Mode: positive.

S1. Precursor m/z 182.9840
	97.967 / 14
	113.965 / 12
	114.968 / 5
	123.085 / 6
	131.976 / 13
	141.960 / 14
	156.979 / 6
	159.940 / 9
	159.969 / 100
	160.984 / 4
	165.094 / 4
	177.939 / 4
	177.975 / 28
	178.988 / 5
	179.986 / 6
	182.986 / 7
Reads as inorganic or metal-containing ion. (p = 0.80). Eluted at 174 s.

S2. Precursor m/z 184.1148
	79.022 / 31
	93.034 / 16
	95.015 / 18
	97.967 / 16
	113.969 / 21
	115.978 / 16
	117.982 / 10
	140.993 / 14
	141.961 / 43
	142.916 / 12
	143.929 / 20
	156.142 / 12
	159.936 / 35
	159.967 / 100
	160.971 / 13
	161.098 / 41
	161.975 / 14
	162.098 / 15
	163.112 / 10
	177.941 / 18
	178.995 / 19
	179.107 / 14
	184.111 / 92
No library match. No confident formula. Eluted at 202 s.

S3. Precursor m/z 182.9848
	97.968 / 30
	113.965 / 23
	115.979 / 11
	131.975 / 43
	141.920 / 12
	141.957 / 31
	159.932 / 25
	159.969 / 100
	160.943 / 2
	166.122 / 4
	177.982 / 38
Reads as inorganic or metal-containing ion. (p = 0.80). Eluted at 224 s.

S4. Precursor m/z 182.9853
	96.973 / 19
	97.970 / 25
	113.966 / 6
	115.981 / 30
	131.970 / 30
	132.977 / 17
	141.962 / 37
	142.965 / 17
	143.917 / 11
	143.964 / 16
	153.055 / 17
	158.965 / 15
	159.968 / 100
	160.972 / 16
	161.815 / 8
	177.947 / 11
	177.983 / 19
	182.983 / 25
Reads as inorganic or metal-containing ion. (p = 0.80). Eluted at 191 s.

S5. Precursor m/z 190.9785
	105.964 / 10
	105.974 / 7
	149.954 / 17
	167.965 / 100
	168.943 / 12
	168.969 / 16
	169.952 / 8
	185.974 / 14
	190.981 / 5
Reads as inorganic or metal-containing ion. (p = 0.80). Eluted at 221 s.

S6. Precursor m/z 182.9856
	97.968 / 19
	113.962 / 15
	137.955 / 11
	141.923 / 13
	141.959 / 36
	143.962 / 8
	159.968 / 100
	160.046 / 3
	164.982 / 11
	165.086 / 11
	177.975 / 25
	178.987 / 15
Reads as inorganic or metal-containing ion. (p = 0.80). Eluted at 227 s.

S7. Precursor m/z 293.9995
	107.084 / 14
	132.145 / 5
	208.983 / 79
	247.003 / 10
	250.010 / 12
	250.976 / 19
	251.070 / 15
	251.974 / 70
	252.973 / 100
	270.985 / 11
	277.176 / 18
Reads as inorganic or metal-containing ion. (p = 0.80). Eluted at 177 s.

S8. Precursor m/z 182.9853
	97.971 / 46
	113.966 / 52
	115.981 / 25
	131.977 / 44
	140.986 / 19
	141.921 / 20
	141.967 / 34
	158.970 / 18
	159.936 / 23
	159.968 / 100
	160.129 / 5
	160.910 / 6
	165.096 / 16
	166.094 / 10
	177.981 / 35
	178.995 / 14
Reads as inorganic or metal-containing ion. (p = 0.80). Eluted at 190 s.

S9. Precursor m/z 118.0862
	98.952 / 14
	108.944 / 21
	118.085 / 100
Ion formula C5H12NO2+; adduct and structure open. Eluted at 224 s.

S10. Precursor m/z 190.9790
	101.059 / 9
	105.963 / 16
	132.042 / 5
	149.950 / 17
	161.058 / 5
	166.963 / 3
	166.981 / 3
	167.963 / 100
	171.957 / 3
Reads as inorganic or metal-containing ion. (p = 0.80). Eluted at 191 s.

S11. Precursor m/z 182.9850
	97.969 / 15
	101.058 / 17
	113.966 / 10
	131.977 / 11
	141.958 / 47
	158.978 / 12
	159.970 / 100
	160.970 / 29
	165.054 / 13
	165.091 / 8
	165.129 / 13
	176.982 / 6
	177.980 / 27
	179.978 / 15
Reads as inorganic or metal-containing ion. (p = 0.80). Eluted at 178 s.

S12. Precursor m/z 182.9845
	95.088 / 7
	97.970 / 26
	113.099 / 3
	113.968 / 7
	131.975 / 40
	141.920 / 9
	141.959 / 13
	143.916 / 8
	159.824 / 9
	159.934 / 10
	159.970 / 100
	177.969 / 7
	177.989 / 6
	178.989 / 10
Reads as inorganic or metal-containing ion. (p = 0.80). Eluted at 221 s.

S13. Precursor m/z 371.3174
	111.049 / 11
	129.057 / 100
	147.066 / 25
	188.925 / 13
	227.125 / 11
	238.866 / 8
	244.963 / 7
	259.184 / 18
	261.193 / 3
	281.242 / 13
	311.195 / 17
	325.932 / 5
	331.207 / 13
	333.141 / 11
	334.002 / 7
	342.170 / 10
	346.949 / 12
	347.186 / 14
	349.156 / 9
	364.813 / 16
Best ion formula, uncertain: C22H43O4+. A better scan would help confirm this. Some main peaks are unassigned, so the spectrum may be mixed. Eluted at 166 s.

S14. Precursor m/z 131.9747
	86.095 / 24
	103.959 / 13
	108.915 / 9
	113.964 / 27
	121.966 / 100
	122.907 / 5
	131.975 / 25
Reads as inorganic or metal-containing ion. (p = 0.80). Eluted at 224 s.

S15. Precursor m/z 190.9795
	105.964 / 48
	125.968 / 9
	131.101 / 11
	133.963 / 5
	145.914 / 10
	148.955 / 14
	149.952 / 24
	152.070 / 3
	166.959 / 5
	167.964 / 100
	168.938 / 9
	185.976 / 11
Reads as inorganic or metal-containing ion. (p = 0.80). Eluted at 190 s.

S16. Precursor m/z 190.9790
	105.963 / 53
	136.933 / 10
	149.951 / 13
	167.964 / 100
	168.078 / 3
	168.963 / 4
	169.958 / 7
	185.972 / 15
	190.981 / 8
Reads as inorganic or metal-containing ion. (p = 0.80). Eluted at 223 s.

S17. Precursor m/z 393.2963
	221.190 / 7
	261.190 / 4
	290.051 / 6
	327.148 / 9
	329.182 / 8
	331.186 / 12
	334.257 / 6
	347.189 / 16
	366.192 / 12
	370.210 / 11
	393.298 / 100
Ion formula C22H42NaO4+; adduct and structure open. Another ion of the same compound would help confirm this. Eluted at 201 s.

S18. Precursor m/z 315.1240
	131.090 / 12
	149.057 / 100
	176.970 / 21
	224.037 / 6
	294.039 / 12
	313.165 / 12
Best ion formula, uncertain: C18H19O5+. A better scan would help confirm this. Some main peaks are unassigned, so the spectrum may be mixed. Eluted at 194 s.

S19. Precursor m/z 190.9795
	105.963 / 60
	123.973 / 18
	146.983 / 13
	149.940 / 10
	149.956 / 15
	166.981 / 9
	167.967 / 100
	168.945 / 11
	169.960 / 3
Reads as inorganic or metal-containing ion. (p = 0.80). Eluted at 225 s.

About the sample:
MS platform: maXis
Study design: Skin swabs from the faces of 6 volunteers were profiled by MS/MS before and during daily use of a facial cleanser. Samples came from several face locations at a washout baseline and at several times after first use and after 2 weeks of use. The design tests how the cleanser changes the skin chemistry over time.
Run type: blank
Title: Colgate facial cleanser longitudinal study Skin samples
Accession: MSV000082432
